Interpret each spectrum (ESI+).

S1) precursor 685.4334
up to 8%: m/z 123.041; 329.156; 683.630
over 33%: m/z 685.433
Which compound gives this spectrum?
Best ion formula, uncertain: C42H63NaO4P+. Another ion of the same compound would help confirm this. RT = 11.7 min

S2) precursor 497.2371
over 33%: m/z 121.063 [C6H10NaO+]; 123.043; 163.074 [C8H12NaO2+]; 179.068 [C8H12NaO3+]; 181.082; 195.101; 209.076; 237.111; 251.126 [C12H20NaO4+]; 495.260
Which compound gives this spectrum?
C23H38NaO10+; most likely C23H38O10 as [M+Na]+. No structure assigned. RT = 11.5 min

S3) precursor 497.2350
over 33%: m/z 123.041 [C5H8NaO2+]; 137.060 [C8H9O2+]; 181.083 [C8H14NaO3+]; 193.082; 195.098; 209.079 [C9H14NaO4+]; 223.098; 235.132 [C12H20NaO3+]; 237.111 [C11H18NaO4+]; 267.118 [C21H15+]
What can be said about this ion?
C23H38NaO10+; most likely C23H38O10 as [M+Na]+. No structure assigned. This scan alone may not settle the call. RT = 11.8 min

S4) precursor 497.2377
8 to 33%: m/z 209.082 [C11H13O4+]
over 33%: m/z 123.041 [C5H8NaO2+]; 177.090 [C11H13O2+]; 179.066; 223.094 [C10H16NaO4+]; 235.131 [C12H20NaO3+]; 237.110 [C11H18NaO4+]; 251.128 [C14H19O4+]; 253.103 [C20H13+]; 495.257
Identity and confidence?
C23H38NaO10+; most likely C23H38O10 as [M+Na]+. No structure assigned. This scan alone may not settle the call. RT = 11.8 min

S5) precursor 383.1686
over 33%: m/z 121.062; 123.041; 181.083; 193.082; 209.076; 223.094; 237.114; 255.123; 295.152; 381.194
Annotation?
C17H28NaO8+; most likely C17H28O8 as [M+Na]+. No structure assigned. RT = 11.6 min

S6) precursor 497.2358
over 33%: m/z 121.063 [C6H10NaO+]; 123.041 [C5H8NaO2+]; 179.067 [C8H12NaO3+]; 193.083 [C9H14NaO3+]; 209.079 [C9H14NaO4+]; 235.130 [C12H20NaO3+]; 237.110 [C11H18NaO4+]; 253.103; 293.132; 495.254
Annotation?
Best ion formula, uncertain: C23H38NaO10+. RT = 11.7 min

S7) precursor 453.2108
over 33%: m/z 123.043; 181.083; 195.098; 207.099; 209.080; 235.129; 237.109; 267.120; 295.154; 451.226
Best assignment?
Best ion formula, uncertain: C21H34NaO9+. This scan alone may not settle the call. RT = 12.0 min

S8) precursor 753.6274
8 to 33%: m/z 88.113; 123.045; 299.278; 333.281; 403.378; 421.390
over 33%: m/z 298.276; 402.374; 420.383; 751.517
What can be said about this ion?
Low-mass fragments fit 123.045 C7H7O2+, 88.113 C5H14N+. Formula: undetermined. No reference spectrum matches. RT = 11.5 min

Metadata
Instrument: maXis
Study design: Crude synthetic mixtures of N-acyl amides, made with fatty acids of different chain lengths and unsaturation, were analysed by LC-MS/MS. The spectra serve as reference standards for reverse metabolomics searches of public datasets. There is no biological comparison.
Run type: standard
Method: LC-MS/MS positive mode, maXis Q-ToF
Material: synthetic N-acyl amide mixture from C22:2 fatty acid
Title: Synthetic mixtures of acyl amides
Keywords: acyl amides, lipid
MassIVE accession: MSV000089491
